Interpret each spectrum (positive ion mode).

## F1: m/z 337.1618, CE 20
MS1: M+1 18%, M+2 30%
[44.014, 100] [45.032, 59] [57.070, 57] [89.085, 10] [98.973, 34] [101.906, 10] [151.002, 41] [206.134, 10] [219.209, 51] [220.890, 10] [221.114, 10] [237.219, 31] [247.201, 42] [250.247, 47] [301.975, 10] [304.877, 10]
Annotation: By mass alone: 57.070 C4H9+, 45.032 C2H5O+. Eluted at 963 s.

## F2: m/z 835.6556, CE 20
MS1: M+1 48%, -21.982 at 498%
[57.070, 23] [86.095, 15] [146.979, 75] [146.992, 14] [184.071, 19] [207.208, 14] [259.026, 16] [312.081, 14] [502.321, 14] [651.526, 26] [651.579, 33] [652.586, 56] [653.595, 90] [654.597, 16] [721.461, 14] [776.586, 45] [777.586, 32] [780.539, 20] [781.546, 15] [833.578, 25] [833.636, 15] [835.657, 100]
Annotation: Best ion formula, uncertain: C47H93N2NaO6P+. This scan alone may not settle the call. (p = 0.71). Eluted at 961 s.
Peak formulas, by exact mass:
  835.657 precursor
  777.586 C43H83N2NaO6P+ (C4H10 lost)
  776.586 C44H84NNaO6P+ (C3H9N lost)
  86.095 C5H12N+
  57.070 C4H9+

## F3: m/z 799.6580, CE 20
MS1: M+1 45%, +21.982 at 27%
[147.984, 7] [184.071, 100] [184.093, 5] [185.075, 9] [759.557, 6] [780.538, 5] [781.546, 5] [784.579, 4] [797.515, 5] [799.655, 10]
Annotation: Probably SM 41:2;O2, C46H91N2O6P, as [M+H]+. (p = 0.75). Eluted at 963 s.
Peak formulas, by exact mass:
  799.655 precursor
  184.071 C5H15NO4P+

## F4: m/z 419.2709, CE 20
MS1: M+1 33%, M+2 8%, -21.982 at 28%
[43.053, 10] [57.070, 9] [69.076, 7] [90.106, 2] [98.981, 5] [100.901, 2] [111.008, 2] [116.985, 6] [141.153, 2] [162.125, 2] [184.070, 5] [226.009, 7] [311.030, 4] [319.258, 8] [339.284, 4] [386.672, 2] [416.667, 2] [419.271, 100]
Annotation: By mass alone: 57.070 C4H9+, 43.053 C3H7+. Eluted at 961 s.

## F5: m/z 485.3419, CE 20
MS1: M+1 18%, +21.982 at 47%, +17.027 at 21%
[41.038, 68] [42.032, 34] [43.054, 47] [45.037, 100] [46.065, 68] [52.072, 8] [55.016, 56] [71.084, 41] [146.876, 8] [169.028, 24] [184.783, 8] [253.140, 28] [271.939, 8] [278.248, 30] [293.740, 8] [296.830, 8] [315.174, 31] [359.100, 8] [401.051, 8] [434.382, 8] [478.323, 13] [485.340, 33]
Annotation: By mass alone: 71.084 C5H11+, 55.016 C3H3O+, 46.065 C2H8N+, 43.054 C3H7+, 42.032 C2H4N+, 41.038 C3H5+. Eluted at 963 s.

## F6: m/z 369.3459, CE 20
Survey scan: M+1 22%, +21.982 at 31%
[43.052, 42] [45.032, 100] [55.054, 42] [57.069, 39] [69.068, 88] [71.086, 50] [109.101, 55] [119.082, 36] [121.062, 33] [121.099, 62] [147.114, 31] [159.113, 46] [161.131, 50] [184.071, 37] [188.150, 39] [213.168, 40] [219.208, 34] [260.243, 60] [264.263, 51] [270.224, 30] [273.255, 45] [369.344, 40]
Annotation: Formula candidates: C22H45N2O2+ (score 0.57, explains 73%). The first would be C22H44N2O2 as [M+H]+. Under C22H45N2O2+: fragments: 161.131 C12H17+, 159.113 C7H15N2O2+, 147.114 C6H15N2O2+, 121.099 C9H13+, 119.082 C4H11N2O2+, 109.101 C8H13+, 71.086 C5H11+, 69.068 C5H9+, 57.069 C4H9+, 55.054 C4H7+, 45.032 C2H5O+. Eluted at 963 s.

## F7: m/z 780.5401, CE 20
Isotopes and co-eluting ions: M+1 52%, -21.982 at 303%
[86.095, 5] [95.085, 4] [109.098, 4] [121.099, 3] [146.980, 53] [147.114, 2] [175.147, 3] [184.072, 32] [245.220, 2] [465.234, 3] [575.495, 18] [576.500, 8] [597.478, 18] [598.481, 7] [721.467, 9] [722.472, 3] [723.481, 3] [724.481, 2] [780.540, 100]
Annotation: Tentatively the lipid PC 34:2 (C42H80NO8P, [M+Na]+). (p = 0.66). Eluted at 961 s.
Peak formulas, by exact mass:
  780.540 precursor
  724.481 C38H72NNaO8P+ (C4H8 lost)
  721.467 C39H71NaO8P+ (C3H9N lost)
  465.234 C23H39NaO6P+
  146.980 C2H5NaO4P+
  86.095 C5H12N+

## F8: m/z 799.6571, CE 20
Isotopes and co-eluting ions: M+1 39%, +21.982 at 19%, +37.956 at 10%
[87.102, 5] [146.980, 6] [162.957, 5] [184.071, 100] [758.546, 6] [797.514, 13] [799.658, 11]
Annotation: Tentatively the lipid SM 41:2;O2 (C46H91N2O6P, [M+H]+). (p = 0.58). Eluted at 962 s.
Peak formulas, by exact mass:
  799.658 precursor
  184.071 C5H15NO4P+

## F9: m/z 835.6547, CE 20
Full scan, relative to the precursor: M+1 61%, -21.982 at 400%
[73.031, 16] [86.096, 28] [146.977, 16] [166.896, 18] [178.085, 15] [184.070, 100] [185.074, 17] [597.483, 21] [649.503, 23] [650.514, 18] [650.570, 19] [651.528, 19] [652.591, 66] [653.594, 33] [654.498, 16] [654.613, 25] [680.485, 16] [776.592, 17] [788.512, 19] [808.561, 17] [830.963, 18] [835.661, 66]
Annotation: Best ion formula, uncertain: C47H93N2NaO6P+. This scan alone may not settle the call. Eluted at 962 s.

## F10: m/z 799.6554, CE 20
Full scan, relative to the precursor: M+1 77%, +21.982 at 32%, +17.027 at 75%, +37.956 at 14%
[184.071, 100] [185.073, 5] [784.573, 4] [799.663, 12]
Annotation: Ion C46H92N2O6P+, likely [M+H]+ of C46H91N2O6P; structure open. This scan alone may not settle the call. (p = 0.78). Eluted at 961 s.
Peak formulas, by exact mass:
  799.663 precursor
  184.071 C5H15NO4P+

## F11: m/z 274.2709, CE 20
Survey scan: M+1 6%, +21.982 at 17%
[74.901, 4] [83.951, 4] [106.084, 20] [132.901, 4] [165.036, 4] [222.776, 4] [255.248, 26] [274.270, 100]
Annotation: Best ion formula, uncertain: C16H36NO2+. This scan alone may not settle the call. Eluted at 963 s.

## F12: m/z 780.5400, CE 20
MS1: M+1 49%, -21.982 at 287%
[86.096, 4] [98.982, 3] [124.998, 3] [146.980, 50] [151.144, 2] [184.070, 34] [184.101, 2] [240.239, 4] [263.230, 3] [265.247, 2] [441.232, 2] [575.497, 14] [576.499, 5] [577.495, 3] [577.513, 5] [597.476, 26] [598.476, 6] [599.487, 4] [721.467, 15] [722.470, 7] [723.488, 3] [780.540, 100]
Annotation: Ion C42H80NNaO8P+, likely [M+Na]+ of C42H80NO8P; structure open. (p = 0.70). Eluted at 962 s.
Peak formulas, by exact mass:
  780.540 precursor
  723.488 C39H73NaO8P+ (C3H7N lost)
  721.467 C39H71NaO8P+ (C3H9N lost)
  441.232 C21H39NaO6P+
  265.247 C16H34NaO+
  263.230 C16H32NaO+
  146.980 C2H5NaO4P+
  86.096 C5H12N+

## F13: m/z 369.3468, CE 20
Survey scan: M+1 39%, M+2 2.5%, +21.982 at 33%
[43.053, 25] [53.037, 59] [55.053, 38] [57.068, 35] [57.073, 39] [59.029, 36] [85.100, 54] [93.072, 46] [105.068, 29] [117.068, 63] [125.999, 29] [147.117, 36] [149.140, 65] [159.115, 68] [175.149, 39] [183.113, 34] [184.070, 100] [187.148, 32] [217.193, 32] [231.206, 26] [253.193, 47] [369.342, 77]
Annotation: By mass alone: 149.140 C5H17N4O+, 85.100 C6H13+, 57.068 C4H9+, 55.053 C4H7+, 43.053 C3H7+. Eluted at 961 s.

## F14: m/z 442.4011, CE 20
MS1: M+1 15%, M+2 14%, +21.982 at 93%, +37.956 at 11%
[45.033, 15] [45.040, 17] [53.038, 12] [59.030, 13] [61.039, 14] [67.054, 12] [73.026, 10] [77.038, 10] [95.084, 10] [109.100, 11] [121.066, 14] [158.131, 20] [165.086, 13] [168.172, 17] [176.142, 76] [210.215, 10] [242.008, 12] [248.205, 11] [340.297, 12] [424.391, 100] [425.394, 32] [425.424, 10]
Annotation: Mass differences fit H2O to 424.391. By mass alone: 168.172 C11H22N+, 73.026 C3H5O2+, 45.033 C2H5O+. Eluted at 962 s.

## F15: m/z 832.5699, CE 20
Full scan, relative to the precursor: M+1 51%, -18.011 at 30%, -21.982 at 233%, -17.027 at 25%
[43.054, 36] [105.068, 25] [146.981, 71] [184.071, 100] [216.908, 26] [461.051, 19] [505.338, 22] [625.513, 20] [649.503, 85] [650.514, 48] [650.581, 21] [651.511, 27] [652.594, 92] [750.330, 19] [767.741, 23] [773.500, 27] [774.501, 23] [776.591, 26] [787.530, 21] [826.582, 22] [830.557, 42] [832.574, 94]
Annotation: Tentatively the lipid PC 40:7 (C48H82NO8P, [M+H]+). This scan alone may not settle the call. (p = 0.65). Eluted at 963 s.
Peak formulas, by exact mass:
  832.574 precursor
  787.530 C46H76O8P+ (C2H7N lost)
  774.501 C44H73NO8P+ (C4H10 lost)
  773.500 C45H74O8P+ (C3H9N lost)
  505.338 C30H50O4P+
  184.071 C5H15NO4P+
  105.068 C8H9+
  43.054 C3H7+

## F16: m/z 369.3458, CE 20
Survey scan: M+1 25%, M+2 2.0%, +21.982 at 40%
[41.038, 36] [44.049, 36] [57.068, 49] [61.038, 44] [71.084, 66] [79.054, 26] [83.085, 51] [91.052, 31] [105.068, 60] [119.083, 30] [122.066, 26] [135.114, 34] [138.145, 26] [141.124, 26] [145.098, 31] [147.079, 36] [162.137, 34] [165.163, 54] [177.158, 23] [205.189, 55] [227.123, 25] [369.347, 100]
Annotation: Formula candidates: C22H45N2O2+ (score 0.61, explains 83%). The first would be C22H44N2O2 as [M+H]+. Under C22H45N2O2+: assigned ions: 205.189 C10H25N2O2+, 177.158 C8H21N2O2+, 165.163 C12H21+, 147.079 C10H11O+, 145.098 C6H13N2O2+, 135.114 C5H15N2O2+, 119.083 C9H11+, 105.068 C8H9+, 91.052 C7H7+, 83.085 C6H11+, 79.054 C6H7+, 71.084 C5H11+, 57.068 C4H9+, 44.049 C2H6N+, 41.038 C3H5+. Eluted at 962 s.

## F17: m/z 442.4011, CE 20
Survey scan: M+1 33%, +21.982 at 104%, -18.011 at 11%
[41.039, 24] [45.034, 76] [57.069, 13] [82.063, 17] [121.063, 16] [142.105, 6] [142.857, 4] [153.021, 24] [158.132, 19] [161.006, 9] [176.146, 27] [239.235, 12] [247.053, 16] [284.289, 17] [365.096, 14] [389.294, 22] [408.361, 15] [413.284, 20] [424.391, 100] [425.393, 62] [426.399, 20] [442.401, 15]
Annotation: Mass differences fit H2O to 424.391. By mass alone: 57.069 C4H9+, 45.034 C2H5O+, 41.039 C3H5+. Eluted at 961 s.

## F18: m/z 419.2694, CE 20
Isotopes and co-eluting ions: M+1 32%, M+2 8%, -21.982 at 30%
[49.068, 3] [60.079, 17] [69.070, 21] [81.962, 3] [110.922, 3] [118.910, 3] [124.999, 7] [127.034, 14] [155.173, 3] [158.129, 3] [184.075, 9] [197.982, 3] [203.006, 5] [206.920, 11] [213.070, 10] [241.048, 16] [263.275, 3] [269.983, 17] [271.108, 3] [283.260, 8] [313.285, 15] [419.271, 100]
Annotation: By mass alone: 69.070 C5H9+, 60.079 C3H10N+. Eluted at 962 s.

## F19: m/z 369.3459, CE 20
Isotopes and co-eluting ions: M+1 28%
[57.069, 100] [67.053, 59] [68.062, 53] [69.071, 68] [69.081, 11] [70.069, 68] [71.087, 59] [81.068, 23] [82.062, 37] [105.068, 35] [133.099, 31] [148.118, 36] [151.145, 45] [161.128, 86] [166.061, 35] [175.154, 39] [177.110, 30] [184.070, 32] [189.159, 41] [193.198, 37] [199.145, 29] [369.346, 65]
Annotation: By mass alone: 71.087 C5H11+, 69.071 C5H9+, 57.069 C4H9+. Formula candidates: C22H45N2O2+ (score 0.46, explains 67%). Eluted at 962 s.

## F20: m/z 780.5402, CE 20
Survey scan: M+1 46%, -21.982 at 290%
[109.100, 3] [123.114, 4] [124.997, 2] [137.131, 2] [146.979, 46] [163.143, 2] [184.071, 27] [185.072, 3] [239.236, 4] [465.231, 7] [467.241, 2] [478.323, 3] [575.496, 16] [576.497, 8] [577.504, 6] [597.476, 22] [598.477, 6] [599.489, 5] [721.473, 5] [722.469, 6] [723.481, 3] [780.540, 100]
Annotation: The ion is C42H80NNaO8P+. (p = 0.97). Eluted at 962 s.
Peak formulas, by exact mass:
  780.540 precursor
  722.469 C38H70NNaO8P+ (C4H10 lost)
  721.473 C39H71NaO8P+ (C3H9N lost)
  239.236 C16H31O+

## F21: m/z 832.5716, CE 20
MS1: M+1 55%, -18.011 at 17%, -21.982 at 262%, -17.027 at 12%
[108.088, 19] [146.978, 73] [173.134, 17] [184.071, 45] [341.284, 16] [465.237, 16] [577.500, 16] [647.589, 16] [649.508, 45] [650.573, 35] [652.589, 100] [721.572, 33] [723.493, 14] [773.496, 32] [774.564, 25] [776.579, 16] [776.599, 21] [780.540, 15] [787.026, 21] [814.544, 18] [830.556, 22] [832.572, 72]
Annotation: Tentatively the lipid PC 40:7 (C48H82NO8P, [M+H]+). This scan alone may not settle the call. (p = 0.64). Eluted at 963 s.
Peak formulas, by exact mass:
  832.572 precursor
  723.493 C41H72O8P+
  465.237 C25H38O6P+
  341.284 C24H37O+
  184.071 C5H15NO4P+

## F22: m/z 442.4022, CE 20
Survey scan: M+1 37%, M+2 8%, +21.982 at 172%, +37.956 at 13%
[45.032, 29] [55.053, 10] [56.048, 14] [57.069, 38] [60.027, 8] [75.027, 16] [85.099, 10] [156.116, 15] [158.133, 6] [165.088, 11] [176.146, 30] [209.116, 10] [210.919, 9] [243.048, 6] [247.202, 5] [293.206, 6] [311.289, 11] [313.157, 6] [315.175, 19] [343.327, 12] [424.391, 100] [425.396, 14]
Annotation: Mass differences fit H2O to 424.391. Formula candidates: C30H52NO+ (score 0.90, explains 44%). The first would be C30H51NO as [M+H]+. Under C30H52NO+: peaks explained: 424.391 C30H50N+, 247.202 C17H27O+, 85.099 C6H13+, 57.069 C4H9+, 56.048 C3H6N+, 55.053 C4H7+, 45.032 C2H5O+. Eluted at 961 s.

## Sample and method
Species: Homo sapiens
Mass spectrometer: Bruker TIMS tof MS
This injection: material: urine; extract: FASP filtrate; sample source: Urine; chromatography: Reversed phase; Bruker Intensity Solo 1.8 C18-2 (2.1 × 100 mm 1.8 μm 90 Å)
Dataset: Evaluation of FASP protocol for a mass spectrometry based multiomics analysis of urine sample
